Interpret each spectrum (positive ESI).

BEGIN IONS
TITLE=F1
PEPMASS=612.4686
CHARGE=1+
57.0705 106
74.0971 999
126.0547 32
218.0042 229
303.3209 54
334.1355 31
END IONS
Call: By mass alone: 74.0971 C4H12N+, 57.0705 C4H9+. Elutes at 476 s.

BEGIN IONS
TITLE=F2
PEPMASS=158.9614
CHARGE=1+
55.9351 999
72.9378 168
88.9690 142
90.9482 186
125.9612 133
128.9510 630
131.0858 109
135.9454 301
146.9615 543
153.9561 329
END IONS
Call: Reads as inorganic or metal-containing ion. Elutes at 462 s.

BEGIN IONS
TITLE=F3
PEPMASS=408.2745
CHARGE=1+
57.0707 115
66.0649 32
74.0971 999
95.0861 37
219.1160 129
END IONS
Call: Ion formula C23H38NO5+; adduct and structure open. A better scan would help confirm this. Elutes at 462 s.
Candidates for C23H34O5 [M+NH4]+, with the chance of each: Mevastatin, CCC(C)C(=O)OC1CCC=C2C=CC(C)C(CCC3CC(O)CC(=O)O3)C21 25%; not listed 75%
Peaks: 57.0707 = C4H9+; 74.0971 = C4H12N+

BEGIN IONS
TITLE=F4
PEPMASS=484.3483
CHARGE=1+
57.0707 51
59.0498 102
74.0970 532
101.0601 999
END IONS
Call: Formula candidates: C23H50NO9+ (score 0.68, explains 68%). If C23H50NO9+: fragment formulas: 101.0601 C5H9O2+, 59.0498 C3H7O+, 57.0707 C4H9+. Elutes at 474 s.

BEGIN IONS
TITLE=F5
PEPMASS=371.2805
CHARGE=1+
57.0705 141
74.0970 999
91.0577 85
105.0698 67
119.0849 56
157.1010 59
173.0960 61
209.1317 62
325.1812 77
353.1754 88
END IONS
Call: Formula candidates: C22H35N4O+ (score 0.25, explains 42%). By mass alone: 105.0698 C8H9+, 74.0970 C4H12N+, 57.0705 C4H9+. Elutes at 467 s.

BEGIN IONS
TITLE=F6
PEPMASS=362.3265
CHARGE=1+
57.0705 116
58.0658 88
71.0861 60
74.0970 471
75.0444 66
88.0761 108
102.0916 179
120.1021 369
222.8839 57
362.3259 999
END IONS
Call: [M]+ of C20H44NO4; a weak lead is CCCCCCCCCCCCOCC(O)C[N+](C)(CCO)CCO or something close to it. Elutes at 467 s.
Candidates for C20H44NO4 [M]+, with the chance of each: CCCCCCCCCCCCOCC(O)C[N+](C)(CCO)CCO 52%; not listed 48%
Peaks: 57.0705 = C4H9+; 58.0658 = C3H8N+; 71.0861 = C5H11+; 74.0970 = C4H12N+; 75.0444 = C3H7O2+; 88.0761 = C4H10NO+; 102.0916 = C5H12NO+; 120.1021 = C5H14NO2+; 362.3259 = precursor

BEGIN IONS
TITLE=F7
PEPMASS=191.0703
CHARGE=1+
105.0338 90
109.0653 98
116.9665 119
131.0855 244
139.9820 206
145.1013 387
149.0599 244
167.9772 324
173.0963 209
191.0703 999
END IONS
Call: Tentative composition C11H11O3+. The call may need more than this one scan. Elutes at 465 s.

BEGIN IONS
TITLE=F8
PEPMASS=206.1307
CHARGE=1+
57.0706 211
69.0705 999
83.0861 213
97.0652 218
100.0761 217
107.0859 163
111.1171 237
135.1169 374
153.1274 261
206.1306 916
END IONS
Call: By mass alone: 153.1274 C10H17O+, 135.1169 C10H15+, 111.1171 C8H15+, 107.0859 C8H11+, 100.0761 C5H10NO+, 97.0652 C6H9O+, 83.0861 C6H11+, 69.0705 C5H9+. Elutes at 473 s.

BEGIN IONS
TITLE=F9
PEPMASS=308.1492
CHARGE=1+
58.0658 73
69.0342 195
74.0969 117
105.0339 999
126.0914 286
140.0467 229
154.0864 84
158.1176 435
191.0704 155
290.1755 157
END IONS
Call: C16H22NO5+; most likely C16H21NO5 as [M+H]+. No structure assigned. Elutes at 464 s.
Peaks: 58.0658 = C3H8N+; 69.0342 = C4H5O+; 74.0969 = C4H12N+; 105.0339 = C7H5O+; 126.0914 = C7H12NO+; 140.0467 = C7H8O3+•; 154.0864 = C8H12NO2+; 158.1176 = C8H16NO2+; 191.0704 = C11H11O3+

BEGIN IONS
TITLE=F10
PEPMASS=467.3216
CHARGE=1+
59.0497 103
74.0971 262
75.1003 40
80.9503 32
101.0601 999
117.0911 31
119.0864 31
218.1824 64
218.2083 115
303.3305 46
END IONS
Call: By mass alone: 101.0601 C5H9O2+, 74.0971 C4H12N+, 59.0497 C3H7O+. Elutes at 474 s.

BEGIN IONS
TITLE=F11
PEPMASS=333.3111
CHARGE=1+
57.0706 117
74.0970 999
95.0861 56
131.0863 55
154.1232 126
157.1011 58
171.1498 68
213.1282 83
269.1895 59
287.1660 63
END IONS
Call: Formula candidates: C18H41N2O3+ (score 0.33, explains 49%). By mass alone: 131.0863 C10H11+, 95.0861 C7H11+, 74.0970 C4H12N+. Elutes at 472 s.

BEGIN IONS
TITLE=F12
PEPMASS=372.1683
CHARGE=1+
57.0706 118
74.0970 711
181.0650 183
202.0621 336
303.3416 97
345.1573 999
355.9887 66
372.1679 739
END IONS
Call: Tentative composition C21H23N3NaO2+. Elutes at 460 s.
Peaks: 57.0706 = C4H9+; 74.0970 = C4H12N+; 181.0650 = C13H9O+; 202.0621 = C10H8N3O2+; 372.1679 = precursor

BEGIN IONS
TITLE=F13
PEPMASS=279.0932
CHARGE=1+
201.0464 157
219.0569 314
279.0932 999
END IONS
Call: C18H15OP, seen as [M+H]+; assigned to Triphenylphosphine oxide, O=P(c1ccccc1)(c1ccccc1)c1ccccc1. Elutes at 466 s.

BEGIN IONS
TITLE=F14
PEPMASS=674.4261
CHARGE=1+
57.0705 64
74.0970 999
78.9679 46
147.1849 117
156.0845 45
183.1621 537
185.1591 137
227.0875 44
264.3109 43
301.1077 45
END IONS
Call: Formula candidates: C38H60NO9+ (score 0.43, explains 56%). By mass alone: 74.0970 C4H12N+, 57.0705 C4H9+. Elutes at 475 s.

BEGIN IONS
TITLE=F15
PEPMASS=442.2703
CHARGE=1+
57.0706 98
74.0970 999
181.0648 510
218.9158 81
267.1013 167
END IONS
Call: Formula candidates: C25H36N3O4+ (score 0.71, explains 65%). If right, neutral C25H35N3O4, [M+H]+. If C25H36N3O4+: fragments: 181.0648 C13H9O+, 74.0970 C4H12N+, 57.0706 C4H9+. Elutes at 476 s.

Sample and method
Source given for the study: environmental samples
Acquired on: Q Exactive
Setting: CTD cast seawater
Material: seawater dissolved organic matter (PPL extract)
Method: LC-MS/MS positive mode, Q Exactive
Dataset: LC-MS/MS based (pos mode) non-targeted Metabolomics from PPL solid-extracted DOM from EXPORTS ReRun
Keywords: dom, EXPORTS, Marine Metabolomics
MassIVE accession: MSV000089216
